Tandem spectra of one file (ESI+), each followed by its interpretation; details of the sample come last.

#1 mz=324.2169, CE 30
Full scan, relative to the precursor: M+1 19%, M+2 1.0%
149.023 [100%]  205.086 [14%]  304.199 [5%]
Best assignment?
Likely Dipentyl phthalate, CCCCCOC(=O)c1ccccc1C(=O)OCCCCC or a close isomer (C18H26O4, [M+NH4]+). Class: Benzene and substituted derivatives. RT = 3.9 min.
Fragment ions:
149.023 C8H5O3+ (loss of C10H25NO)

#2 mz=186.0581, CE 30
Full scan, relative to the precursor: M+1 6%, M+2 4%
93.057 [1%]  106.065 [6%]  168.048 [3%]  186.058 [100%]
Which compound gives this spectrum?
Ion formula probably C8H12NO2S+. This spectrum alone may not be enough to confirm it. RT = 4.0 min.
Fragment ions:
93.057 C6H7N+•
106.065 C7H8N+ (loss of CH4O2S)
168.048 C8H10NOS+ (loss of H2O)
186.058 C8H12NO2S+ (precursor)

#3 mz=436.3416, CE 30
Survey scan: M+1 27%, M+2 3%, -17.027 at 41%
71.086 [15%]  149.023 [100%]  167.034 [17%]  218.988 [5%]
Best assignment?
Likely formula C26H42O4 ([M+NH4]+, ion C26H46NO4+). Class: Benzene and substituted derivatives. RT = 4.0 min.
Possible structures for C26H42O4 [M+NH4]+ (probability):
Dinonyl phthalate, CCCCCCCCCOC(=O)c1ccccc1C(=O)OCCCCCCCCC 0.11
Octyl decyl phthalate, CCCCCCCCCCOC(=O)c1ccccc1C(=O)OCCCCCCCC 0.05
1-O-heptyl 2-O-undecyl benzene-1,2-dicarboxylate, CCCCCCCCCCCOC(=O)c1ccccc1C(=O)OCCCCCCC 0.04
bis(2-ethylheptyl) benzene-1,2-dicarboxylate, CCCCCC(CC)COC(=O)c1ccccc1C(=O)OCC(CC)CCCCC 0.03
other 0.77
Fragment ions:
71.086 C5H11+
149.023 C8H5O3+
167.034 C8H7O4+

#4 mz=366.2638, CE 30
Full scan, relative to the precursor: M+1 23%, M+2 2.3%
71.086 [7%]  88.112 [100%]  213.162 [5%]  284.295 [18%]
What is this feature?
Ion formula probably C21H36NO4+. A better scan would help confirm this. RT = 3.9 min.
Fragment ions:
71.086 C5H11+
88.112 C5H14N+

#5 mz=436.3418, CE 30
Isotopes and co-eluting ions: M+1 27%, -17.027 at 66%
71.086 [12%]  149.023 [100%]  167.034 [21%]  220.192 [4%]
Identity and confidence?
Likely formula C26H42O4 ([M+NH4]+, ion C26H46NO4+). Class: Benzene and substituted derivatives. RT = 4.0 min.
Possible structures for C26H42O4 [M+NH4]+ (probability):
Dinonyl phthalate, CCCCCCCCCOC(=O)c1ccccc1C(=O)OCCCCCCCCC 0.11
Octyl decyl phthalate, CCCCCCCCCCOC(=O)c1ccccc1C(=O)OCCCCCCCC 0.05
1-O-heptyl 2-O-undecyl benzene-1,2-dicarboxylate, CCCCCCCCCCCOC(=O)c1ccccc1C(=O)OCCCCCCC 0.04
bis(2-ethylheptyl) benzene-1,2-dicarboxylate, CCCCCC(CC)COC(=O)c1ccccc1C(=O)OCC(CC)CCCCC 0.03
other 0.77
Fragment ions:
71.086 C5H11+
149.023 C8H5O3+
167.034 C8H7O4+

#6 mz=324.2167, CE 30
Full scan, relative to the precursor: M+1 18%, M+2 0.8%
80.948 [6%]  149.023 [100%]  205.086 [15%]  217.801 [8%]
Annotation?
Likely formula C18H26O4 ([M+NH4]+, ion C18H30NO4+). Class: Benzene and substituted derivatives. RT = 4.0 min.
Possible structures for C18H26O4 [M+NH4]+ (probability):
1-O-butyl 2-O-hexyl benzene-1,2-dicarboxylate, CCCCCCOC(=O)c1ccccc1C(=O)OCCCC 0.12
other 0.88
Fragment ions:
149.023 C8H5O3+ (loss of C10H25NO)

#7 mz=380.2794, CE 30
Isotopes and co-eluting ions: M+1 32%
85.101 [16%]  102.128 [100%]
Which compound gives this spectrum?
Ion formula probably C22H38NO4+. RT = 4.0 min.
Fragment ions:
85.101 C6H13+
102.128 C6H16N+

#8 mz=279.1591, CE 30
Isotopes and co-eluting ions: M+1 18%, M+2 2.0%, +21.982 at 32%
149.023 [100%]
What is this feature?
Tentatively Dibutyl phthalate, CCCCOC(=O)c1ccccc1C(=O)OCCCC or a related isomer (C16H22O4, [M+H]+). Class: Benzene and substituted derivatives. RT = 3.9 min.
Possible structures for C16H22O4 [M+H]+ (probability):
Dibutyl phthalate, CCCCOC(=O)c1ccccc1C(=O)OCCCC 0.44
Diisobutyl phthalate, CC(C)COC(=O)c1ccccc1C(=O)OCC(C)C 0.06
Octyl hydrogen phthalate, CCCCCCCCOC(=O)c1ccccc1C(=O)O 0.05
other 0.45
Fragment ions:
149.023 C8H5O3+ (loss of C8H18O)

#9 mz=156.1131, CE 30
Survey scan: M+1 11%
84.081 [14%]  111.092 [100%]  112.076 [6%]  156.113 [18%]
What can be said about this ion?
Likely formula C7H13N3O ([M+H]+, ion C7H14N3O+). Class: Carboxylic acids and derivatives. RT = 4.0 min.
Fragment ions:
84.081 C5H10N+ (loss of C2H4N2O)
111.092 C6H11N2+ (loss of CH3NO)
112.076 C6H10NO+ (loss of CH4N2)
156.113 C7H14N3O+ (precursor)

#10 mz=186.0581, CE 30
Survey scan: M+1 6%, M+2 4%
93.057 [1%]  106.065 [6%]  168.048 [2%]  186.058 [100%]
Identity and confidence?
Ion formula probably C8H12NO2S+. This spectrum alone may not be enough to confirm it. RT = 3.9 min.
Fragment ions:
93.057 C6H7N+•
106.065 C7H8N+ (loss of CH4O2S)
168.048 C8H10NOS+ (loss of H2O)
186.058 C8H12NO2S+ (precursor)

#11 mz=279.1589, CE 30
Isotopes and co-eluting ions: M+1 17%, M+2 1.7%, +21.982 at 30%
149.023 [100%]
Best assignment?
Tentatively Dibutyl phthalate, CCCCOC(=O)c1ccccc1C(=O)OCCCC or a related isomer (C16H22O4, [M+H]+). Class: Benzene and substituted derivatives. RT = 4.0 min.
Possible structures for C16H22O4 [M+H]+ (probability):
Dibutyl phthalate, CCCCOC(=O)c1ccccc1C(=O)OCCCC 0.44
Diisobutyl phthalate, CC(C)COC(=O)c1ccccc1C(=O)OCC(C)C 0.06
Octyl hydrogen phthalate, CCCCCCCCOC(=O)c1ccccc1C(=O)O 0.05
other 0.45
Fragment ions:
149.023 C8H5O3+ (loss of C8H18O)

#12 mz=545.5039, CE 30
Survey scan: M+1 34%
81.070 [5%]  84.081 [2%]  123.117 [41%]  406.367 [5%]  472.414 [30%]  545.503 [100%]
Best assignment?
Ion formula probably C35H65N2O2+. A better scan would help confirm this. RT = 4.0 min.
Possible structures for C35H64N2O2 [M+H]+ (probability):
CCCCCCCCCCCCCCCCCCCCC=CC1CC(=O)N(C2CC(C)(C)NC(C)(C)C2)C1=O (in silico) 0.13
other 0.87
Fragment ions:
81.070 C6H9+
84.081 C5H10N+
123.117 C9H15+
406.367 C26H48NO2+ (loss of C9H17N)
472.414 C31H54NO2+ (loss of C4H11N)
545.503 C35H65N2O2+ (precursor)

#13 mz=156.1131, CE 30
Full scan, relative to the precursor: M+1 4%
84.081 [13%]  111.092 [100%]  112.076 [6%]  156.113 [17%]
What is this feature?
Likely formula C7H13N3O ([M+H]+, ion C7H14N3O+). Class: Carboxylic acids and derivatives. RT = 4.0 min.
Fragment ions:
84.081 C5H10N+ (loss of C2H4N2O)
111.092 C6H11N2+ (loss of CH3NO)
112.076 C6H10NO+ (loss of CH4N2)
156.113 C7H14N3O+ (precursor)

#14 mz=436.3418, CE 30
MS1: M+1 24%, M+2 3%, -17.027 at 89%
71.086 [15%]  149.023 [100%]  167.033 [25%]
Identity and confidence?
Likely formula C26H42O4 ([M+NH4]+, ion C26H46NO4+). Class: Benzene and substituted derivatives. RT = 3.9 min.
Possible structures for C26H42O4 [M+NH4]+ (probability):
Dinonyl phthalate, CCCCCCCCCOC(=O)c1ccccc1C(=O)OCCCCCCCCC 0.11
Octyl decyl phthalate, CCCCCCCCCCOC(=O)c1ccccc1C(=O)OCCCCCCCC 0.05
1-O-heptyl 2-O-undecyl benzene-1,2-dicarboxylate, CCCCCCCCCCCOC(=O)c1ccccc1C(=O)OCCCCCCC 0.04
bis(2-ethylheptyl) benzene-1,2-dicarboxylate, CCCCCC(CC)COC(=O)c1ccccc1C(=O)OCC(CC)CCCCC 0.03
other 0.77
Fragment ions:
71.086 C5H11+
149.023 C8H5O3+
167.033 C8H7O4+

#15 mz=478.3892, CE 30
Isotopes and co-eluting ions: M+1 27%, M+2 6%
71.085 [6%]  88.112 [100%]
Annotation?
Ion formula probably C29H52NO4+. RT = 3.9 min.
Fragment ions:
71.085 C5H11+
88.112 C5H14N+

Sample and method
Organism or sample type: Homo sapiens
Acquired on: Thermo Q Exactive HF hybrid Orbitrap
Sample: method: reversed phase C18, positive mode; mass range: lowmz; treatment: fatty acid supplementation; genotype: wild type; material: iPSC-derived cardiomyocytes; time: 12 days
Project: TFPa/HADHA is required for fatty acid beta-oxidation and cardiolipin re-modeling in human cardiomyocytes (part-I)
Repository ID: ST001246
